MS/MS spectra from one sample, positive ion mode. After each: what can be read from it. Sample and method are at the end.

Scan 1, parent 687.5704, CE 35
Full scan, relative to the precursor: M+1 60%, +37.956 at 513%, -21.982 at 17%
  {89.060, 3}
  {94.915, 2}
  {95.086, 2} [C7H11+]
  {133.086, 2}
  {175.148, 2} [C13H19+]
  {189.831, 2}
  {209.252, 2}
  {240.880, 2}
  {262.926, 2}
  {301.214, 6} [C18H30NaO2+]
  {319.225, 17} [C18H32NaO3+]
  {514.389, 2}
  {618.291, 2}
  {687.569, 100} [C45H76NaO3+ (precursor)]
Annotation: Ion formula probably C45H76NaO3+. A better scan would help confirm this. Observed at 10.6 min.

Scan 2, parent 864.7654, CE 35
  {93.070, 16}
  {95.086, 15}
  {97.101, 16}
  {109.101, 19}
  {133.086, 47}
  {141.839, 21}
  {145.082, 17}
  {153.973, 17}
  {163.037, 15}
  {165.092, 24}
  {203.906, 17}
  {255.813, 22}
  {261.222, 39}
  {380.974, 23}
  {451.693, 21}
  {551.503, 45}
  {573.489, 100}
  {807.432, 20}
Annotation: Ion formula C53H102NO7+; adduct and structure open. A better scan would help confirm this. Observed at 10.6 min.

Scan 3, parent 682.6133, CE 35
  {83.086, 7} [C6H11+]
  {85.101, 9} [C6H13+]
  {87.044, 17} [C4H7O2+]
  {89.060, 70}
  {97.101, 7} [C7H13+]
  {109.101, 8} [C8H13+]
  {123.117, 7} [C9H15+]
  {133.086, 37}
  {134.090, 6}
  {135.117, 11} [C10H15+]
  {147.117, 10} [C11H15+]
  {161.133, 11} [C12H17+]
  {177.112, 14}
  {215.180, 6} [C16H23+]
  {367.337, 12} [C27H43+]
  {369.353, 100} [C27H45+]
  {665.461, 10}
  {682.615, 27} [C45H80NO3+ (precursor)]
Annotation: Probably CE 18:2;O, C45H76O3, as [M+NH4]+. The spectrum may be mixed. Observed at 10.6 min.

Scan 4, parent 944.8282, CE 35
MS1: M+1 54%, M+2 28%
  {95.086, 20} [C7H11+]
  {109.101, 12} [C8H13+]
  {121.102, 12} [C9H13+]
  {143.093, 11}
  {165.092, 14} [C10H13O2+]
  {167.962, 13}
  {178.857, 13}
  {243.211, 17} [C18H27+]
  {245.943, 16}
  {261.222, 47} [C18H29O+]
  {263.239, 15}
  {365.396, 15}
  {502.398, 18}
  {599.505, 100} [C39H67O4+]
  {601.520, 28} [C39H69O4+]
  {603.535, 50} [C39H71O4+]
  {867.632, 26}
  {881.758, 46} [C57H101O6+ (loss of C2H9NO)]
Annotation: Likely formula C59H106O7 ([M+NH4]+, ion C59H110NO7+). Class: Glycerolipids. Observed at 10.6 min.

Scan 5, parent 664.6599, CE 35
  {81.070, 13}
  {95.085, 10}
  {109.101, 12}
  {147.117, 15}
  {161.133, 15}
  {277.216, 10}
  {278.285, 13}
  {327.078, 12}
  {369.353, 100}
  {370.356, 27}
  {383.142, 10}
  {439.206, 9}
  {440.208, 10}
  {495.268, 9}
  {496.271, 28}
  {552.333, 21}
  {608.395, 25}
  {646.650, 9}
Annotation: Ion formula C43H86NO3+; adduct and structure open. A better scan would help confirm this. Some main peaks are unassigned, so the spectrum may be mixed. The spectrum may be mixed. Observed at 10.6 min.

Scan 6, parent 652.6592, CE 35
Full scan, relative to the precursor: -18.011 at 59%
  {81.070, 13} [C6H9+]
  {85.101, 12} [C6H13+]
  {89.060, 24}
  {89.892, 11}
  {208.796, 10}
  {264.269, 42} [C18H34N+]
  {265.272, 55}
  {266.276, 29}
  {283.283, 17}
  {587.356, 11}
  {634.649, 100} [C42H84NO2+ (loss of H2O)]
  {652.659, 13} [C42H86NO3+ (precursor)]
Annotation: Likely formula C42H85NO3 ([M+H]+, ion C42H86NO3+). Class: Sphingolipids. A better scan would help confirm this. Observed at 10.6 min.

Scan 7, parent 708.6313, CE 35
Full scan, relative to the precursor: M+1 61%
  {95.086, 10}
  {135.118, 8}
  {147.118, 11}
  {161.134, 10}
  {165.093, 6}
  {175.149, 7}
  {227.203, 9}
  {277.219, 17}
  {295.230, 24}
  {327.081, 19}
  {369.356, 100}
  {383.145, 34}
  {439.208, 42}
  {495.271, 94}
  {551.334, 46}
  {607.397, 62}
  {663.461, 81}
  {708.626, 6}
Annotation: Ion formula probably C47H82NO3+. Some main peaks are unassigned, so the spectrum may be mixed. Observed at 10.6 min.

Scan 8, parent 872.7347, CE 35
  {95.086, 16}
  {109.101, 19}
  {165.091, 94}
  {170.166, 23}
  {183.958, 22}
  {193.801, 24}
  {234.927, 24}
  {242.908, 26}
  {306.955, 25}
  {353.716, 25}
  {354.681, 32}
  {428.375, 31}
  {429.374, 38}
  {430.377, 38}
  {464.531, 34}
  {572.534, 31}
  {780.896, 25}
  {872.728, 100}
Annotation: Small ions: 109.101 C8H13+, 95.086 C7H11+. Observed at 10.6 min.

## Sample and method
Species: Homo sapiens
Acquired on: Obitrap ID-X Tribrid
Decomposition stage: Skeletonised
Time: 219 days post-mortem
Clinical group: deceased body donor
Material: tibial bone
Method: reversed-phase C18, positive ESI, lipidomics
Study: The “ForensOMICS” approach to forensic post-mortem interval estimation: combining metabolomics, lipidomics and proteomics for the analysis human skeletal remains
